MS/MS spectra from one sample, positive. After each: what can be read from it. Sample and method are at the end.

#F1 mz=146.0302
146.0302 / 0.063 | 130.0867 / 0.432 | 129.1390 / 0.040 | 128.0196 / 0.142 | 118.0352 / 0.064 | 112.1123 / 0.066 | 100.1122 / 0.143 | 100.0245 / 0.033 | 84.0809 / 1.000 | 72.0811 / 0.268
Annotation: Reads as magnesium adduct ion (MgC3H8NO4+). Observed at 12 s.

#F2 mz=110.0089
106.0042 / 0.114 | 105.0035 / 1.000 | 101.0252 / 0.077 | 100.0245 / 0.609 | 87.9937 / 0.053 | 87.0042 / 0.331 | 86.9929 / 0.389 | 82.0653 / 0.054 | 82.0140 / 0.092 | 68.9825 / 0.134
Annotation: Reads as magnesium adduct ion (MgC3H4NO2+). Observed at 12 s.

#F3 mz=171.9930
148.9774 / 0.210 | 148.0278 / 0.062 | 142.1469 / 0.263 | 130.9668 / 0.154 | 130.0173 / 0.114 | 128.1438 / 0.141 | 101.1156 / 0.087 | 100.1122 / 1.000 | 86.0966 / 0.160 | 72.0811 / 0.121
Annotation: Reads as inorganic or metal-containing ion. A better scan would help confirm this. Observed at 12 s.

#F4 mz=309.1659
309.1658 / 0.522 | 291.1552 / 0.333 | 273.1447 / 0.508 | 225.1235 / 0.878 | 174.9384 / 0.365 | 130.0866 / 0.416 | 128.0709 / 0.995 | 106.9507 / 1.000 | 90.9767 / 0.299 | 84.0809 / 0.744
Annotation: Likely fructosyl-lysine, NC(CCCCNCC(=O)C(O)C(O)C(O)CO)C(=O)O (C12H24N2O7, [M+H]+). Class: Carboxylic acids and derivatives. Observed at 13 s.
Structure candidates for C12H24N2O7 [M+H]+, most likely first: fructosyl-lysine, NC(CCCCNCC(=O)C(O)C(O)C(O)CO)C(=O)O 78%; other 22%
Fragment ions: 84.0809 = C5H10N+; 128.0709 = C6H10NO2+; 130.0866 = C6H12NO2+; 225.1235 = C11H17N2O3+ loss of CH8O4; 273.1447 = C12H21N2O5+ loss of 2 H2O; 291.1552 = C12H23N2O6+ loss of H2O; 309.1658 = precursor

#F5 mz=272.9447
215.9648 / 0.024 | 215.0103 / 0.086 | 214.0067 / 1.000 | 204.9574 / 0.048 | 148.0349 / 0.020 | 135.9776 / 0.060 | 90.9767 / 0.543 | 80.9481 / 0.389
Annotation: Reads as inorganic or metal-containing ion. A better scan would help confirm this. Observed at 13 s.

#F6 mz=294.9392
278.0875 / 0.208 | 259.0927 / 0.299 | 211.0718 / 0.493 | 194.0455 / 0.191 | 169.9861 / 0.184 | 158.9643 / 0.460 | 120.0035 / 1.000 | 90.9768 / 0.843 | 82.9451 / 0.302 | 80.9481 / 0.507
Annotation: Reads as inorganic or metal-containing ion. A better scan would help confirm this. Observed at 14 s.

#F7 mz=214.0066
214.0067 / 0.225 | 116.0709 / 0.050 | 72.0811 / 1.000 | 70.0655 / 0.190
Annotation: No confident formula. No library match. Observed at 15 s.

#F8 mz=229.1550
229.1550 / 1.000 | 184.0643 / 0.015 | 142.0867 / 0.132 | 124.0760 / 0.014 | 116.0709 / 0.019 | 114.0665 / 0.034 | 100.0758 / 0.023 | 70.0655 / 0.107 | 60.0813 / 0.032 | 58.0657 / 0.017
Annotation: Tentatively Tmap, CC(C(=O)N1CCCC1C(=O)[O-])[N+](C)(C)C (C11H21N2O3, [M]+). Observed at 15 s.
Structure candidates for C11H20N2O3 [M]+, most likely first: Tmap, CC(C(=O)N1CCCC1C(=O)[O-])[N+](C)(C)C 69%; other 31%
Fragment ions: 58.0657 = C3H8N+; 60.0813 = C3H10N+; 70.0655 = C4H8N+; 100.0758 = C5H10NO+; 116.0709 = C5H10NO2+; 124.0760 = C7H10NO+; 142.0867 = C7H12NO2+ loss of C4H9NO; 229.1550 = precursor

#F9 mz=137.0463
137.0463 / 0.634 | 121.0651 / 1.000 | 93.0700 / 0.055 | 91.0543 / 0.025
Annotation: Ion formula probably C5H5N4O+. Some main peaks are unassigned, so the spectrum may be mixed. Observed at 17 s.

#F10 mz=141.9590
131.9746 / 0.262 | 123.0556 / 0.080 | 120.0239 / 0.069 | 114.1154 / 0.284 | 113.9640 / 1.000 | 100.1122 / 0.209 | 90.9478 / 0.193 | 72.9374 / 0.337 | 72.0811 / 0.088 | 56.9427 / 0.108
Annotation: Reads as inorganic or metal-containing ion. Observed at 17 s.

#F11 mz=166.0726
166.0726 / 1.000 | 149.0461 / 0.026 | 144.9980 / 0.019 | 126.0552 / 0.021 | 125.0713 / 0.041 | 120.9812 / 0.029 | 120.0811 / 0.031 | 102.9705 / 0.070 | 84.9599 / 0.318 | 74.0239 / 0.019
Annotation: Ion formula probably C6H8N5O+. A better scan would help confirm this. Observed at 18 s.

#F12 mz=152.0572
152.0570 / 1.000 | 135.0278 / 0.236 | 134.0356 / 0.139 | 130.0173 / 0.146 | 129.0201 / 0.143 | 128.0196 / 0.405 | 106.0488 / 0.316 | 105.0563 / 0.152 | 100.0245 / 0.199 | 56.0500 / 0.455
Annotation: The ion is C5H6N5O+. Observed at 18 s.

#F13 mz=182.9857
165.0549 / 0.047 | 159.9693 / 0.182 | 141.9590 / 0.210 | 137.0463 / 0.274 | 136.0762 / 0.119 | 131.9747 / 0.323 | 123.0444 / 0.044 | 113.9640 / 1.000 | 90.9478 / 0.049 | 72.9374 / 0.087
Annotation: Reads as inorganic or metal-containing ion. Observed at 18 s.

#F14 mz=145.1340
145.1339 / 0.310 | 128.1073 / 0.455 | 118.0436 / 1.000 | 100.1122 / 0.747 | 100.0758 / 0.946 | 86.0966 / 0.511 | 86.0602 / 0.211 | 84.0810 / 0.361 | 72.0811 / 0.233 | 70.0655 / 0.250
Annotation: C7H17N2O+; most likely C7H16N2O as [M+H]+. No structure assigned. Observed at 19 s.
Fragment ions: 70.0655 = C4H8N+ loss of C3H9NO; 72.0811 = C4H10N+ loss of C3H7NO; 84.0810 = C5H10N+ loss of C2H7NO; 86.0602 = C4H8NO+ loss of C3H9N; 86.0966 = C5H12N+ loss of C2H5NO; 100.0758 = C5H10NO+ loss of C2H7N; 100.1122 = C6H14N+ loss of CH3NO; 128.1073 = C7H14NO+ loss of NH3; 145.1339 = precursor

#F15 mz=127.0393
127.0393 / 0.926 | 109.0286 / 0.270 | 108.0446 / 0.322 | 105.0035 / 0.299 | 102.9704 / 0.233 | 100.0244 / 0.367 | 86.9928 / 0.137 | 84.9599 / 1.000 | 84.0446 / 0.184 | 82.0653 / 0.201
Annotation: The ion is C6H7O3+. A better scan would help confirm this. Some main peaks are unassigned, so the spectrum may be mixed. Observed at 19 s.

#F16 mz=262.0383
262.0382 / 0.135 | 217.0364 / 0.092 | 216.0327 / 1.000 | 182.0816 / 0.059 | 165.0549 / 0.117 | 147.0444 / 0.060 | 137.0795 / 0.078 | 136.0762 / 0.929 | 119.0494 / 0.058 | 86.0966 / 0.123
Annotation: Likely tyrosine O-sulfate, NC(Cc1ccc(OS(=O)(=O)O)cc1)C(=O)O (C9H11NO6S, [M+H]+). Observed at 21 s.
Structure candidates for C9H11NO6S [M+H]+, most likely first: tyrosine O-sulfate, NC(Cc1ccc(OS(=O)(=O)O)cc1)C(=O)O 76%; other 24%
Fragment ions: 119.0494 = C8H7O+; 136.0762 = C8H10NO+ tyrosine immonium; 165.0549 = C9H9O3+ loss of H3NO3S; 182.0816 = C9H12NO3+ loss of SO3; 216.0327 = C8H10NO4S+ loss of CH2O2; 262.0382 = precursor

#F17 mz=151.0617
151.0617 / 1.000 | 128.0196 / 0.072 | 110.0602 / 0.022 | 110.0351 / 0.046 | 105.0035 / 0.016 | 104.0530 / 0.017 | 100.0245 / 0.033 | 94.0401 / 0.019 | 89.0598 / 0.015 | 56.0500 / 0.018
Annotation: Ion formula probably C5H12NO2S+. The selected precursor is its M+1 isotope peak. Observed at 22 s.

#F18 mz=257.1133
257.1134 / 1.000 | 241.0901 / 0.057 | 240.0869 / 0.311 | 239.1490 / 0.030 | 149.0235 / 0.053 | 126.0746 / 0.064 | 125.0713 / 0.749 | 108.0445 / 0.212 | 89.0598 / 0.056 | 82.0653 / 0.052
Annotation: Tentatively 1-(beta-Ribofuranosyl)-1,4-dihydronicotinamide, NC(=O)C1=CN(C2OC(CO)C(O)C2O)C=CC1 (C11H16N2O5, [M+H]+). Observed at 23 s.
Structure candidates for C11H16N2O5 [M+H]+, most likely first: 1-(beta-Ribofuranosyl)-1,4-dihydronicotinamide, NC(=O)C1=CN(C2OC(CO)C(O)C2O)C=CC1 51%; O=C(NC1OC(CO)C(O)C1O)C1=CN=CCC1 4%; other 45%
Fragment ions: 82.0653 = C5H8N+; 89.0598 = C4H9O2+; 108.0445 = C6H6NO+; 125.0713 = C6H9N2O+; 149.0235 = C8H5O3+; 240.0869 = C11H14NO5+ loss of NH3; 257.1134 = precursor

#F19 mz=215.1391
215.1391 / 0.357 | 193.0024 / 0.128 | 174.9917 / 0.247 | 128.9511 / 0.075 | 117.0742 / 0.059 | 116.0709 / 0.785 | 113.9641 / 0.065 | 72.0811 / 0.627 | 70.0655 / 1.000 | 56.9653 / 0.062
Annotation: [M+H]+ of C10H18N2O3; probably Valylproline, CC(C)C(N)C(=O)N1CCCC1C(=O)O or a near isomer. Class: Carboxylic acids and derivatives. A better scan would help confirm this. Observed at 23 s.
Structure candidates for C10H18N2O3 [M+H]+, most likely first: Valylproline, CC(C)C(N)C(=O)N1CCCC1C(=O)O 71%; other 29%
Fragment ions: 70.0655 = C4H8N+; 72.0811 = C4H10N+; 116.0709 = C5H10NO2+ loss of C5H9NO; 215.1391 = precursor

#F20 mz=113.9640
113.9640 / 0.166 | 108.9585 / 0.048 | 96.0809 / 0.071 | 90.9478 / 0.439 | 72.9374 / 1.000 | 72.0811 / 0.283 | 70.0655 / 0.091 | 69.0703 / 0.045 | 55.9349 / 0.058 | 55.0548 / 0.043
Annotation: Reads as iron adduct ion (FeC2H4NO+). Observed at 24 s.

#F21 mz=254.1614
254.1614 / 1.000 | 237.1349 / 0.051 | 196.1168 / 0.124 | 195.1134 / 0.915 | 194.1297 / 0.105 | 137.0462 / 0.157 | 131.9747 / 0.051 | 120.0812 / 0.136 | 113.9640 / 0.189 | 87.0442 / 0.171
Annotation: Ion formula probably C11H20N5O2+. Observed at 24 s.
Structure candidates for C11H19N5O2 [M+H]+, most likely first: Verpacamide A, NC(N)=NCCCC1NC(=O)C2CCCN2C1=O 40%; other 60%
Fragment ions: 87.0442 = C4H7O2+; 120.0812 = C8H10N+; 137.0462 = C5H5N4O+; 194.1297 = C10H16N3O+ loss of CH4N2O; 195.1134 = C10H15N2O2+ loss of CH5N3; 237.1349 = C11H17N4O2+ loss of NH3; 254.1614 = precursor

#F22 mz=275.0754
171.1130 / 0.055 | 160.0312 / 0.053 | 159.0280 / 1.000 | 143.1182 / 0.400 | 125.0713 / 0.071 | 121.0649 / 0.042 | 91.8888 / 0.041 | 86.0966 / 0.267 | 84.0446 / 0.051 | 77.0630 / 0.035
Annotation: Likely Deoxyinosine, O=c1[nH]cnc2c1ncn2C1CC(O)C(CO)O1 (C10H12N4O4, [M+Na]+). Observed at 24 s.
Structure candidates for C10H12N4O4 [M+Na]+, most likely first: Deoxyinosine, O=c1[nH]cnc2c1ncn2C1CC(O)C(CO)O1 72%; other 28%
Fragment ions: 84.0446 = C4H6NO+; 121.0649 = C8H9O+; 125.0713 = C6H9N2O+; 159.0280 = C5H4N4NaO+

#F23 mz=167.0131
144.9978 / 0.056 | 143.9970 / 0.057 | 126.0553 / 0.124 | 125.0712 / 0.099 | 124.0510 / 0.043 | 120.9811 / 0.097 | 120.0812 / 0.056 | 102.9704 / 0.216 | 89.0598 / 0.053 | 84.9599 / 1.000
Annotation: Reads as calcium adduct ion (CaC5H7N2O2+). Observed at 25 s.

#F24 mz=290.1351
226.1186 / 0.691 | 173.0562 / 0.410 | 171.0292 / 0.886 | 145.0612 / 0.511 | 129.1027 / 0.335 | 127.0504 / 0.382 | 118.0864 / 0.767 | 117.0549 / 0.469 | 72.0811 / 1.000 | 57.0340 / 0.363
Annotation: [M+H]+ of C11H19N3O6; a weak lead is Asp-Gly-Val, CC(C)C(NC(=O)CNC(=O)C(N)CC(=O)O)C(=O)O or something close to it. Observed at 26 s.
Structure candidates for C11H19N3O6 [M+H]+, most likely first: Asp-Gly-Val, CC(C)C(NC(=O)CNC(=O)C(N)CC(=O)O)C(=O)O 67%; other 33%
Fragment ions: 57.0340 = C3H5O+; 72.0811 = C4H10N+; 117.0549 = C5H9O3+; 118.0864 = C5H12NO2+; 127.0504 = C5H7N2O2+; 129.1027 = C6H13N2O+; 145.0612 = C5H9N2O3+; 171.0292 = C7H7O5+; 173.0562 = C6H9N2O4+; 226.1186 = C10H16N3O3+ loss of CH2O2 + H2O

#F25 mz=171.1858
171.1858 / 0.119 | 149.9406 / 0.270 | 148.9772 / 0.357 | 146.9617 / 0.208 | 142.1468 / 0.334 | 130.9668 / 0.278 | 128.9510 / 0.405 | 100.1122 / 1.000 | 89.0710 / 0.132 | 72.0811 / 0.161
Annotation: C10H23N2+; most likely C10H22N2 as [M+H]+. No structure assigned. Some main peaks are unassigned, so the spectrum may be mixed. Observed at 26 s.

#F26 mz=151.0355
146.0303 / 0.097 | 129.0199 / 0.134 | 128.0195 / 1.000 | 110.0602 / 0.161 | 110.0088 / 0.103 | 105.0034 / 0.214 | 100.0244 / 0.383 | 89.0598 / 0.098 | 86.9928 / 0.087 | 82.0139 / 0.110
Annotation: Reads as magnesium adduct ion (MgC5H7N2O2+). Observed at 26 s.

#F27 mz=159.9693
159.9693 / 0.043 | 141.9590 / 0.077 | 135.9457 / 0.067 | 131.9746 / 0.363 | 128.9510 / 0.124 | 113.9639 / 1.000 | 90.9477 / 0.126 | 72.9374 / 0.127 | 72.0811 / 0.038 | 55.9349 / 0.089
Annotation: Reads as inorganic or metal-containing ion. Observed at 27 s.

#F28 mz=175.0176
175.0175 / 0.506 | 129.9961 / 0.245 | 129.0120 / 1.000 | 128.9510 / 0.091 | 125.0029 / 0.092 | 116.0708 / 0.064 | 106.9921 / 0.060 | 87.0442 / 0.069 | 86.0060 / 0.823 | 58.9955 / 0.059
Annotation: Ion formula probably C5H7N2O3S+. Observed at 28 s.
Fragment ions: 58.9955 = C2H3S+; 86.0060 = C3H4NS+ loss of C2H3NO3; 87.0442 = C4H7O2+ loss of CN2OS; 129.0120 = C4H5N2OS+ loss of CH2O2; 129.9961 = C4H4NO2S+ loss of CH3NO; 175.0175 = precursor

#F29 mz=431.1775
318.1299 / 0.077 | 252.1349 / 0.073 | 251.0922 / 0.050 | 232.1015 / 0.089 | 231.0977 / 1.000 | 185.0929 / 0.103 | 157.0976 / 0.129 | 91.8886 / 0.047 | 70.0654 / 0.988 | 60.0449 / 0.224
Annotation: Small ions: 157.0976 C7H13N2O2+, 70.0654 C4H8N+, 60.0449 C2H6NO+. Tentative formulas, best first: C17H27N4O9+, score 0.34. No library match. Observed at 28 s.

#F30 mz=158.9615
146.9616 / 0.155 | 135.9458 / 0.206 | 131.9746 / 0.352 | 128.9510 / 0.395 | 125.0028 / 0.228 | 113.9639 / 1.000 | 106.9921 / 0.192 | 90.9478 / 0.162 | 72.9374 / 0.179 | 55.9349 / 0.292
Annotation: Reads as inorganic or metal-containing ion. Observed at 29 s.

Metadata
Source: Homo sapiens
MS platform: Q Exactive
Preparation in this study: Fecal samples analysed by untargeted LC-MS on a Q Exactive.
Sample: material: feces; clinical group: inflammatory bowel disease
Project: IBD Stool Samples Metabolomics
Tags: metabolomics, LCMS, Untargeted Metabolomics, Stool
